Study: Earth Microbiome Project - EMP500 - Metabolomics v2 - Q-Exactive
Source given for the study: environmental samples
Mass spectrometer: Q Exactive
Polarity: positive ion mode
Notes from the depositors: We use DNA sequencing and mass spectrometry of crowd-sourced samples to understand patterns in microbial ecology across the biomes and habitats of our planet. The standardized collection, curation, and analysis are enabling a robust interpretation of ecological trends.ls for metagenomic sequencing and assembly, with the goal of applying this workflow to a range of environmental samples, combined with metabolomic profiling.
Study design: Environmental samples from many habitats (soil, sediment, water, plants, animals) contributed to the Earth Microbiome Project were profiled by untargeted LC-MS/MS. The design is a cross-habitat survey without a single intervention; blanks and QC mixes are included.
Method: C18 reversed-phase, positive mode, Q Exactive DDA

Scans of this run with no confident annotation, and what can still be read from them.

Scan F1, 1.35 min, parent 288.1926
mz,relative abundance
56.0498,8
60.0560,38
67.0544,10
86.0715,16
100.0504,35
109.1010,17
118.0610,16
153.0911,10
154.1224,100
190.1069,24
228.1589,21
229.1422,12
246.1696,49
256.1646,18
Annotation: Small ions: 154.1224 C9H16NO+, 153.0911 C9H13O2+, 109.1010 C8H13+, 100.0504 C3H6N3O+, 86.0715 C3H8N3+, 67.0544 C5H7+, 56.0498 C3H6N+.

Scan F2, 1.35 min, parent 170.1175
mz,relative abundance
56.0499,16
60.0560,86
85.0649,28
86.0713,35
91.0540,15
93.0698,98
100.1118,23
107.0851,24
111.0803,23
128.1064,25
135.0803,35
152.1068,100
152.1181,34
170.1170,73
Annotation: Best ion formula, uncertain: C9H16NO2+. Estimated probability 0.81.
Fragment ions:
m/z 56.0499 C3H6N+
m/z 85.0649 C5H9O+
m/z 91.0540 C7H7+
m/z 93.0698 C7H9+
m/z 100.1118 C6H14N+
m/z 107.0851 C8H11+
m/z 111.0803 C7H11O+
m/z 128.1064 C7H14NO+
m/z 135.0803 C9H11O+
m/z 152.1068 C9H14NO+
m/z 170.1170 C9H16NO2+ (precursor)

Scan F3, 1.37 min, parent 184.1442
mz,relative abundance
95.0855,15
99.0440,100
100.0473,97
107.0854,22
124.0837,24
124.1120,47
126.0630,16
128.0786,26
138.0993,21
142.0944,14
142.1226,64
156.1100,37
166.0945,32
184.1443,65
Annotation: Best ion formula, uncertain: C9H18N3O+. This ion alone may not settle the call.

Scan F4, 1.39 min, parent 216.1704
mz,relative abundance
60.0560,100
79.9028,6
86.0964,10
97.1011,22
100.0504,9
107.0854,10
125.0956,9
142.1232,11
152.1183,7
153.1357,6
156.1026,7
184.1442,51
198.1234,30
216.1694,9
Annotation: Best ion formula, uncertain: C10H22N3O2+. Estimated probability 0.63.
Fragment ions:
m/z 86.0964 C5H12N+
m/z 97.1011 C7H13+
m/z 100.0504 C3H6N3O+
m/z 107.0854 C8H11+
m/z 142.1232 C8H16NO+
m/z 152.1183 C8H14N3+
m/z 156.1026 C8H14NO2+
m/z 184.1442 C9H18N3O+
m/z 216.1694 C10H22N3O2+ (precursor)
Candidates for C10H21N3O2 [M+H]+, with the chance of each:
methyl 8-(diaminomethylideneamino)octanoate, COC(=O)CCCCCCCN=C(N)N 0.35
none of these 0.65

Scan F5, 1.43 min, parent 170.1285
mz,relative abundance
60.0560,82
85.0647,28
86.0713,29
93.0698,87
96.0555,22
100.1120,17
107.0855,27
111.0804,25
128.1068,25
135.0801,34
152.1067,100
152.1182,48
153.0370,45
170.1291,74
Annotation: C8H16N3O+; most likely C8H15N3O as [M+H]+. No structure assigned. Estimated probability 0.74.
Fragment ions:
m/z 85.0647 C5H9O+
m/z 86.0713 C3H8N3+
m/z 93.0698 C7H9+
m/z 96.0555 C4H6N3+
m/z 100.1120 C6H14N+
m/z 111.0804 C7H11O+
m/z 128.1068 C7H14NO+
m/z 152.1182 C8H14N3+
m/z 170.1291 C8H16N3O+ (precursor)

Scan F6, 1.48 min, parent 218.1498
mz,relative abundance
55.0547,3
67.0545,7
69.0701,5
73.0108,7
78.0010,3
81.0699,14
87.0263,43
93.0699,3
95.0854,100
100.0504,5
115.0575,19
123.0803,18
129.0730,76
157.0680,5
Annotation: Best ion formula, uncertain: C9H20N3O3+.

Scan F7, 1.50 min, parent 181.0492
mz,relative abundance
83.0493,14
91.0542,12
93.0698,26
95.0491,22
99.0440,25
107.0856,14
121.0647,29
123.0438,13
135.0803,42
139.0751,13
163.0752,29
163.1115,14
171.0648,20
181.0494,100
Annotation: Ion formula C9H9O4+; adduct and structure open. Estimated probability 1.00.
Fragment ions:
m/z 83.0493 C5H7O+
m/z 91.0542 C7H7+
m/z 93.0698 C7H9+
m/z 95.0491 C6H7O+
m/z 99.0440 C5H7O2+
m/z 123.0438 C7H7O2+
m/z 181.0494 C9H9O4+ (precursor)

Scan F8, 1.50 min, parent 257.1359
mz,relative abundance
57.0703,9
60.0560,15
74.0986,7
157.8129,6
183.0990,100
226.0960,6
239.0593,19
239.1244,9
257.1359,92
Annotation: C11H22NaO5+; most likely C11H22O5 as [M+Na]+. No structure assigned. A better scan would help confirm this. Estimated probability 0.86.
Fragment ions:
m/z 57.0703 C4H9+
m/z 183.0990 C8H16NaO3+
m/z 239.1244 C11H20NaO4+
m/z 257.1359 C11H22NaO5+ (precursor)

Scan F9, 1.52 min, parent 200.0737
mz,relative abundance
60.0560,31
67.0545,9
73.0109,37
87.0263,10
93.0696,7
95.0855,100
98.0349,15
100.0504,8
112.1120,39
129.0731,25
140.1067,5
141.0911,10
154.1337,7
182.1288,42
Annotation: Best ion formula, uncertain: C9H14NO2S+. Estimated probability 0.51.
Fragment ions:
m/z 67.0545 C5H7+
m/z 73.0109 C3H5S+
m/z 87.0263 C4H7S+
m/z 93.0696 C7H9+
m/z 95.0855 C7H11+
m/z 112.1120 C7H14N+
m/z 129.0731 C7H13S+
m/z 140.1067 C8H14NO+
m/z 141.0911 C8H13O2+

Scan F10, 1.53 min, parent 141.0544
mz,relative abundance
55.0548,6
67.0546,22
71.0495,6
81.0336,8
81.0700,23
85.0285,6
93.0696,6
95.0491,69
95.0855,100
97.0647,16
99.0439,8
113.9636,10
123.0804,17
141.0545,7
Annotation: Ion formula C7H9O3+; adduct and structure open. Estimated probability 1.00.
Fragment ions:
m/z 55.0548 C4H7+
m/z 67.0546 C5H7+
m/z 71.0495 C4H7O+
m/z 81.0336 C5H5O+
m/z 85.0285 C4H5O2+
m/z 95.0491 C6H7O+
m/z 97.0647 C6H9O+
m/z 99.0439 C5H7O2+
m/z 141.0545 C7H9O3+ (precursor)

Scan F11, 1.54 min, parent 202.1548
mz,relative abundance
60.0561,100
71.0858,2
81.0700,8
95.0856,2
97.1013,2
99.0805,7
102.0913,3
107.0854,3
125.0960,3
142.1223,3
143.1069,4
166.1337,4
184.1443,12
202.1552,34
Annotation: C9H20N3O2+; most likely C9H19N3O2 as [M+H]+. No structure assigned. Estimated probability 0.86.
Fragment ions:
m/z 81.0700 C6H9+
m/z 99.0805 C6H11O+
m/z 184.1443 C9H18N3O+
m/z 202.1552 C9H20N3O2+ (precursor)

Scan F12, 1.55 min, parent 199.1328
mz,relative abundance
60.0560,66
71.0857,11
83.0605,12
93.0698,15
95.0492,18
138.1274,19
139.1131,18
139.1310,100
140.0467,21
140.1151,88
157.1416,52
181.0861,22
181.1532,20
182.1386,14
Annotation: Ion formula C11H19O3+; adduct and structure open. A better scan would help confirm this. Much of the strong signal is not assigned to this ion.

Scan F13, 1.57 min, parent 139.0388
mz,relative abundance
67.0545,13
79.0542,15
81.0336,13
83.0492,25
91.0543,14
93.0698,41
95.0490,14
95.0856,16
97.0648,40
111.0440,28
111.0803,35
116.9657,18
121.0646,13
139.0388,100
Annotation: Ion formula C7H7O3+; adduct and structure open.

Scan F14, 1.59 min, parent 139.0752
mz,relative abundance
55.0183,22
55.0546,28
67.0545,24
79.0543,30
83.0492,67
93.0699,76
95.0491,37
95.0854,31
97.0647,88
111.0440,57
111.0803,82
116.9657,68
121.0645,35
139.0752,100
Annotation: Ion formula C8H11O2+; adduct and structure open. A better scan would help confirm this. Estimated probability 0.98.
Fragment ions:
m/z 55.0183 C3H3O+
m/z 55.0546 C4H7+
m/z 67.0545 C5H7+
m/z 79.0543 C6H7+
m/z 83.0492 C5H7O+
m/z 93.0699 C7H9+
m/z 95.0491 C6H7O+
m/z 95.0854 C7H11+
m/z 97.0647 C6H9O+
m/z 111.0440 C6H7O2+
m/z 111.0803 C7H11O+
m/z 121.0645 C8H9O+
m/z 139.0752 C8H11O2+ (precursor)

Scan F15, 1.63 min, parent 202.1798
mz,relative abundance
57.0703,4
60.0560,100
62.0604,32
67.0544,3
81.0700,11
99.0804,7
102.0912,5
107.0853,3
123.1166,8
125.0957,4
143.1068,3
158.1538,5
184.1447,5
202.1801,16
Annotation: Best ion formula, uncertain: C11H24NO2+. Estimated probability 0.77.
Fragment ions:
m/z 57.0703 C4H9+
m/z 81.0700 C6H9+
m/z 99.0804 C6H11O+
m/z 102.0912 C5H12NO+
m/z 123.1166 C9H15+
m/z 158.1538 C9H20NO+
m/z 202.1801 C11H24NO2+ (precursor)
